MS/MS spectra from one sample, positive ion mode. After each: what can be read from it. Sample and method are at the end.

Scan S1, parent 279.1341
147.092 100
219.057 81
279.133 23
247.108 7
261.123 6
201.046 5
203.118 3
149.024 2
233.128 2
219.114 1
[M+H]+ of C14H18N2O4; best candidate, uncertain: alpha-ribazole, Cc1cc2ncn(C3OC(CO)C(O)C3O)c2cc1C. Estimated probability 0.65. Elutes at 3.3 min.
Candidates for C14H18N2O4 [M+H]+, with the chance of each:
  alpha-ribazole, Cc1cc2ncn(C3OC(CO)C(O)C3O)c2cc1C: 65%
  not listed: 35%
Fragment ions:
  279.133 = C14H19N2O4+ precursor
  261.123 = C14H17N2O3+ (loss of H2O)
  247.108 = C13H15N2O3+ (loss of CH4O)
  147.092 = C9H11N2+ (loss of C5H8O4)

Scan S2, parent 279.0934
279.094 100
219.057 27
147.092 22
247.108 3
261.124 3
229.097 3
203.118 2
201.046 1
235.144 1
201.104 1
Best ion formula, uncertain: C18H16OP+. Elutes at 3.3 min.

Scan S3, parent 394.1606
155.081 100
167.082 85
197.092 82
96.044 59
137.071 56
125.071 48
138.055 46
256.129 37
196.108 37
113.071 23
Best ion formula, uncertain: C18H24N3O7+. Estimated probability 0.60. Elutes at 3.4 min.
Fragment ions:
  256.129 = C11H18N3O4+ (loss of C7H6O3)
  197.092 = C9H13N2O3+ (loss of C9H11NO4)
  196.108 = C9H14N3O2+ (loss of C9H10O5)
  167.082 = C8H11N2O2+
  155.081 = C7H11N2O2+
  138.055 = C7H8NO2+
  137.071 = C7H9N2O+
  125.071 = C6H9N2O+
  113.071 = C5H9N2O+
  96.044 = C5H6NO+

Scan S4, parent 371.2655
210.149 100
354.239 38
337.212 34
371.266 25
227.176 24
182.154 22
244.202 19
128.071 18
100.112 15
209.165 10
[M+H]+ of C18H34N4O4, probably N'-[6-[(6-amino-6-oxohexanoyl)amino]hexyl]hexanediamide, NC(=O)CCCCC(=O)NCCCCCCNC(=O)CCCCC(N)=O. Estimated probability 0.76. Elutes at 3.4 min.
Candidates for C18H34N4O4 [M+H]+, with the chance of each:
  N'-[6-[(6-amino-6-oxohexanoyl)amino]hexyl]hexanediamide, NC(=O)CCCCC(=O)NCCCCCCNC(=O)CCCCC(N)=O: 76%
  not listed: 24%
Fragment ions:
  371.266 = C18H35N4O4+ precursor
  354.239 = C18H32N3O4+ (loss of NH3)
  244.202 = C12H26N3O2+ (*NCCCCCCNC(=O)CCCCC(N)=O)
  227.176 = C12H23N2O2+ (*CCCCCCNC(=O)CCCCC(N)=O)
  210.149 = C12H20NO2+ (loss of C6H15N3O2)
  209.165 = C12H21N2O+ (loss of C6H14N2O3)
  182.154 = C11H20NO+ (loss of C7H15N3O3)
  128.071 = C6H10NO2+ (*C(=O)CCCCC(N)=O)
  100.112 = C6H14N+

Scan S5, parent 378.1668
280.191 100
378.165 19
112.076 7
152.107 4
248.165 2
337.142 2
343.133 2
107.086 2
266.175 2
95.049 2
Precursor loses H3PO4 to 280.191. Fragments with one fitting formula: 112.076 C6H10NO+. No confident formula. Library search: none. Elutes at 3.5 min.

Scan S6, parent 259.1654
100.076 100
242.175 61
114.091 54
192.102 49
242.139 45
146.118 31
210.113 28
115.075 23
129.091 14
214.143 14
C12H23N2O4+; most likely C12H22N2O4 as [M+H]+. No structure assigned. Estimated probability 0.88. Elutes at 3.5 min.
Fragment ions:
  242.139 = C12H20NO4+ (loss of NH3)
  214.143 = C11H20NO3+ (loss of CH3NO)
  210.113 = C11H16NO3+ (loss of CH7NO)
  192.102 = C11H14NO2+ (loss of CH9NO2)
  146.118 = C7H16NO2+ (loss of C5H7NO2)
  129.091 = C7H13O2+ (loss of C5H10N2O2)
  115.075 = C6H11O2+ (loss of C6H12N2O2)
  114.091 = C6H12NO+ (loss of C6H11NO3)
  100.076 = C5H10NO+ (loss of C7H13NO3)

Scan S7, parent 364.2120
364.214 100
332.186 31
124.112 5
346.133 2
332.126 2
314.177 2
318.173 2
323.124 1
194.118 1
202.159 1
Best ion formula, uncertain: C20H30NO5+. Estimated probability 0.90. Elutes at 3.5 min.
Fragment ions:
  364.214 = C20H30NO5+ precursor
  332.186 = C19H26NO4+ (loss of CH4O)
  202.159 = C14H20N+ (loss of C6H10O5)
  194.118 = C11H16NO2+ (loss of C9H14O3)
  124.112 = C8H14N+

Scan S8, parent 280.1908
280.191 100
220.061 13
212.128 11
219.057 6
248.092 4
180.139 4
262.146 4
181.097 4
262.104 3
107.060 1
Best ion formula, uncertain: C16H26NO3+. A better scan would help confirm this. Elutes at 3.6 min.

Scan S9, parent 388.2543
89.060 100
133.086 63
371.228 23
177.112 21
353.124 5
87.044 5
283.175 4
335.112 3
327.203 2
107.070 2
[M+NH4]+ of C16H34O9, probably Octaethylene glycol, OCCOCCOCCOCCOCCOCCOCCOCCO. Estimated probability 0.89. Elutes at 3.6 min.
Candidates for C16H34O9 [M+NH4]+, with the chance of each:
  Octaethylene glycol, OCCOCCOCCOCCOCCOCCOCCOCCO: 89%
  not listed: 11%
Fragment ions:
  371.228 = C16H35O9+ (loss of NH3)
  177.112 = C8H17O4+ (*CCOCCOCCOCCO)
  133.086 = C6H13O3+ (*CCOCCOCCO)
  89.060 = C4H9O2+ (*CCOCCO)
  87.044 = C4H7O2+

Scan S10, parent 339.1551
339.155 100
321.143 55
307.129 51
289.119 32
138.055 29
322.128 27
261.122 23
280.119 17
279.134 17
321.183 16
Best ion formula, uncertain: C16H23N2O6+. Estimated probability 0.80. Elutes at 3.7 min.
Candidates, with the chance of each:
  Pyriferine b, C=C1CCC(OC)C(=O)C1=C(O)C1(C)NC(=O)CCC(N)C(=O)O1 as [M+H]+: 42%
  Pyriferine A, COC1CCC(C)(O)C(=C(O)C2(C)NC(=O)CCC(N)C(=O)O2)C1=O as [M+H-H2O]+: 11%
  not listed: 47%
Fragment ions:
  339.155 = C16H23N2O6+ precursor
  322.128 = C16H20NO6+ (loss of NH3)
  307.129 = C15H19N2O5+ (loss of CH4O)
  289.119 = C15H17N2O4+ (loss of CH6O2)
  280.119 = C14H18NO5+ (loss of C2H5NO)
  279.134 = C14H19N2O4+ (loss of C2H4O2)
  138.055 = C7H8NO2+

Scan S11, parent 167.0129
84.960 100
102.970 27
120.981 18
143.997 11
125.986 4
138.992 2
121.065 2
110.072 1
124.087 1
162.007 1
Likely inorganic or metal-containing ion. Estimated probability 0.80. Elutes at 3.7 min.

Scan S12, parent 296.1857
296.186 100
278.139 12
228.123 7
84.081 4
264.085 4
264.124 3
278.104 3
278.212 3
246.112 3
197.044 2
Best ion formula, uncertain: C16H26NO4+. A better scan would help confirm this. Elutes at 3.7 min.

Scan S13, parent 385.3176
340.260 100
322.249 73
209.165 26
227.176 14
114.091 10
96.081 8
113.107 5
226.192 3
Precursor loses C2H7N to 340.260. Tentative formulas, best first: C20H41N4O3+ (score 0.79, explains 100%). Top candidate: [M+H]+ of C20H40N4O3. Under C20H41N4O3+: fragments: 340.260 C18H34N3O3+, 322.249 C18H32N3O2+, 227.176 C12H23N2O2+, 209.165 C12H21N2O+, 114.091 C6H12NO+, 113.107 C6H13N2+, 96.081 C6H10N+. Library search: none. Elutes at 3.8 min.

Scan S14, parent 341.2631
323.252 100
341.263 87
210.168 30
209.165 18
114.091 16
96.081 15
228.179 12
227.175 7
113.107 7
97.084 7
Best ion formula, uncertain: C18H34N3O3+. What was isolated is the M+1 isotope of that ion. Elutes at 3.8 min.

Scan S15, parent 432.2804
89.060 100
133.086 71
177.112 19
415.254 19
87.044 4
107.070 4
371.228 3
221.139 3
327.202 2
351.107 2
[M+NH4]+ of C18H38O10, probably Nonaethylene glycol, OCCOCCOCCOCCOCCOCCOCCOCCOCCO. Likely class: Organooxygen compounds. Estimated probability 0.88. Elutes at 3.9 min.
Candidates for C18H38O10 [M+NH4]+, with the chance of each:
  Nonaethylene glycol, OCCOCCOCCOCCOCCOCCOCCOCCOCCO: 88%
  not listed: 12%
Fragment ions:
  415.254 = C18H39O10+ (loss of NH3)
  177.112 = C8H17O4+ (*CCOCCOCCOCCO)
  133.086 = C6H13O3+ (*CCOCCOCCO)
  89.060 = C4H9O2+ (*CCOCCO)
  87.044 = C4H7O2+

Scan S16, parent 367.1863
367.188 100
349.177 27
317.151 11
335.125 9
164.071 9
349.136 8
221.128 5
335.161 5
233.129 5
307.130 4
Best ion formula, uncertain: C18H27N2O6+. Estimated probability 0.80. Elutes at 3.9 min.
Fragment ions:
  367.188 = C18H27N2O6+ precursor
  349.177 = C18H25N2O5+ (loss of H2O)
  335.161 = C17H23N2O5+ (loss of CH4O)
  317.151 = C17H21N2O4+ (loss of CH6O2)
  307.130 = C15H19N2O5+ (loss of C3H8O)
  233.129 = C13H17N2O2+ (loss of C5H10O4)
  221.128 = C12H17N2O2+ (loss of C6H10O4)
  164.071 = C9H10NO2+

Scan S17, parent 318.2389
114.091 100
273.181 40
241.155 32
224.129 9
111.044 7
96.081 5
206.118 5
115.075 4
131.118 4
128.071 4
C15H32N3O4+; most likely C15H28N2O4 as [M+NH4]+. No structure assigned. Estimated probability 0.75. Elutes at 3.9 min.
Fragment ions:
  273.181 = C13H25N2O4+ (loss of C2H7N)
  241.155 = C12H21N2O3+ (loss of C3H11NO)
  115.075 = C6H11O2+
  114.091 = C6H12NO+
  111.044 = C6H7O2+
  96.081 = C6H10N+

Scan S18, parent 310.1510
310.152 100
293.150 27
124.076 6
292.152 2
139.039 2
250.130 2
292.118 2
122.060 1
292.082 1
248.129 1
Fragments with one fitting formula: 124.076 C7H10NO+, 122.060 C7H8NO+. No confident formula. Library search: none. Elutes at 4.0 min.

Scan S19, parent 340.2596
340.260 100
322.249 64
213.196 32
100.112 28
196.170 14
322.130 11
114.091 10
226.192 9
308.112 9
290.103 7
C18H34N3O3+; most likely C18H33N3O3 as [M+H]+. No structure assigned. Estimated probability 0.89. Elutes at 4.0 min.
Candidates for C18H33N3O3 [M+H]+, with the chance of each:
  O=C1CCCCCNC(=O)CCCCC(=O)NCCCCCCN1 (in silico): 17%
  O=C1CCCCCNC(=O)CCCCCNC(=O)CCCCCN1: 12%
  not listed: 71%
Fragment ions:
  340.260 = C18H34N3O3+ precursor
  322.249 = C18H32N3O2+ (loss of H2O)
  226.192 = C12H24N3O+ (loss of C6H10O2)
  213.196 = C12H25N2O+ (loss of C6H9NO2)
  196.170 = C12H22NO+ (loss of C6H12N2O2)
  114.091 = C6H12NO+
  100.112 = C6H14N+

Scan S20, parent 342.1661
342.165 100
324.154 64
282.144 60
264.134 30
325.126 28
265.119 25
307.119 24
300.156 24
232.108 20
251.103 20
C15H24N3O6+; most likely C15H23N3O6 as [M+H]+. No structure assigned. Likely class: Carboxylic acids and derivatives. Estimated probability 0.92. Elutes at 4.1 min.
Fragment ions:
  342.165 = C15H24N3O6+ precursor
  300.156 = C13H22N3O5+ (loss of C2H2O)
  282.144 = C13H20N3O4+ (loss of C2H4O2)
  265.119 = C13H17N2O4+ (loss of C2H7NO2)
  264.134 = C13H18N3O3+ (loss of C2H6O3)
  251.103 = C12H15N2O4+ (loss of C3H9NO2)
  232.108 = C12H14N3O2+ (loss of C3H10O4)

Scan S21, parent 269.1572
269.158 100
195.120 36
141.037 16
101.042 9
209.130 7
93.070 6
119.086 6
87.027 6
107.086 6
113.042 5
Best ion formula, uncertain: C15H25O2S+. Estimated probability 0.84. Elutes at 4.1 min.
Fragment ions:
  269.158 = C15H25O2S+ precursor
  195.120 = C12H19S+ (loss of C3H6O2)
  141.037 = C7H9OS+ (loss of C8H16O)
  119.086 = C9H11+ (loss of C6H14O2S)
  113.042 = C6H9S+ (loss of C9H16O2)
  107.086 = C8H11+ (loss of C7H14O2S)
  101.042 = C5H9S+ (loss of C10H16O2)
  93.070 = C7H9+ (loss of C8H16O2S)
  87.027 = C4H7S+ (loss of C11H18O2)

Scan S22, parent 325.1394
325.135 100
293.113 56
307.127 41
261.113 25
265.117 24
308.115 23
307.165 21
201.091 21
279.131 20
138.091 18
Precursor loses CH4O to 293.113. Fragments with one fitting formula: 138.091 C8H12NO+. No confident formula. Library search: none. Elutes at 4.1 min.

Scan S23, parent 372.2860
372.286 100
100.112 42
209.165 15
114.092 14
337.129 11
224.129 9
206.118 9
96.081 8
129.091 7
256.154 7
Best ion formula, uncertain: C19H38N3O4+. Estimated probability 0.64. Elutes at 4.2 min.
Fragment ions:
  372.286 = C19H38N3O4+ precursor
  256.154 = C13H22NO4+ (loss of C6H16N2)
  209.165 = C12H21N2O+ (loss of C7H17NO3)
  129.091 = C7H13O2+
  114.092 = C6H12NO+
  100.112 = C6H14N+
  96.081 = C6H10N+

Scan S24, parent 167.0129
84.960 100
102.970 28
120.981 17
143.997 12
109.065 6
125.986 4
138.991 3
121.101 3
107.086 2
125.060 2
Likely calcium adduct ion: CaC5H7N2O2+. Estimated probability 0.54. Elutes at 4.2 min.

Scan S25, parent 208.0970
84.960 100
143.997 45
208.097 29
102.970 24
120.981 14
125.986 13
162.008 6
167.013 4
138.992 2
Likely calcium adduct ion: CaC5H18N3O3+. Estimated probability 0.67. Elutes at 4.3 min.

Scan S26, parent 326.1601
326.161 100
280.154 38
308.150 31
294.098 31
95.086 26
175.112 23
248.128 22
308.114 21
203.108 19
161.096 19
C16H24NO6+; most likely C16H23NO6 as [M+H]+. No structure assigned. Likely class: Carboxylic acids and derivatives. Estimated probability 0.89. Elutes at 4.4 min.
Fragment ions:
  326.161 = C16H24NO6+ precursor
  308.150 = C16H22NO5+ (loss of H2O)
  280.154 = C15H22NO4+ (loss of CH2O2)
  248.128 = C14H18NO3+ (loss of C2H6O3)
  203.108 = C13H15O2+ (loss of C3H9NO4)
  175.112 = C12H15O+ (loss of C4H9NO5)
  161.096 = C11H13O+ (loss of C5H11NO5)
  95.086 = C7H11+

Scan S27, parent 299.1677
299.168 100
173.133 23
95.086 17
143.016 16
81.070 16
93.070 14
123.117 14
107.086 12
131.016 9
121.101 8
Best ion formula, uncertain: C16H27O3S+. Estimated probability 0.75. Elutes at 4.6 min.
Fragment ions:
  299.168 = C16H27O3S+ precursor
  173.133 = C13H17+ (loss of C3H10O3S)
  143.016 = C6H7O2S+ (loss of C10H20O)
  131.016 = C5H7O2S+ (loss of C11H20O)
  123.117 = C9H15+ (loss of C7H12O3S)
  121.101 = C9H13+ (loss of C7H14O3S)
  107.086 = C8H11+ (loss of C8H16O3S)
  95.086 = C7H11+
  93.070 = C7H9+
  81.070 = C6H9+

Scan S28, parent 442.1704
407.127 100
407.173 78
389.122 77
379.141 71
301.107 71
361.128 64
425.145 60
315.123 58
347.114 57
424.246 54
Best ion formula, uncertain: C20H28NO10+. Estimated probability 0.60. Elutes at 4.6 min.
Fragment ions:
  425.145 = C20H25O10+ (loss of NH3)
  389.122 = C20H21O8+ (loss of 2 H2O + NH3)
  361.128 = C19H21O7+ (loss of CH7NO3)
  347.114 = C18H19O7+ (loss of C2H9NO3)
  315.123 = C18H19O5+ (loss of C2H9NO5)
  301.107 = C17H17O5+ (loss of C3H11NO5)

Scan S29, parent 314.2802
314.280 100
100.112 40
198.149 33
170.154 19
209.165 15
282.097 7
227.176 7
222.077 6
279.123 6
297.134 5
C17H36N3O2+; most likely C17H35N3O2 as [M+H]+. No structure assigned. A better scan would help confirm this. Estimated probability 0.81. Elutes at 4.7 min.
Candidates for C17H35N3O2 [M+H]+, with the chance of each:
  CCCCCNC(=O)CCCCC(=O)NCCCCCCN (in silico): 13%
  not listed: 87%
Fragment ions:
  314.280 = C17H36N3O2+ precursor
  227.176 = C12H23N2O2+ (loss of C5H13N)
  198.149 = C11H20NO2+ (loss of C6H16N2)
  170.154 = C10H20NO+ (loss of C7H16N2O)
  100.112 = C6H14N+

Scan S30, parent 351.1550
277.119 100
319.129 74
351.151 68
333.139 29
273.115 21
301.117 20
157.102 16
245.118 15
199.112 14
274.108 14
Precursor loses CH4O to 319.129. Tentative formulas, best first: C17H23N2O6+ (score 0.79, explains 63%). Under C17H23N2O6+: main product ions: 319.129 C16H19N2O5+, 277.119 C14H17N2O4+, 274.108 C15H16NO4+, 245.118 C15H17O3+, 199.112 C14H15O+, 157.102 C12H13+. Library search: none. Elutes at 4.7 min.

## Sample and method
Source given for the study: environmental samples
Mass spectrometer: Q Exactive
Preparation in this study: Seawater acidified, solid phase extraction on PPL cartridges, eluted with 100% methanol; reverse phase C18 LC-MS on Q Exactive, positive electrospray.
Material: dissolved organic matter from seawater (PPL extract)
Extract: solid phase extraction (PPL), methanol
Method: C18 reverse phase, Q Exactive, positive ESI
Title: Lab ETNP 2017 and 2018
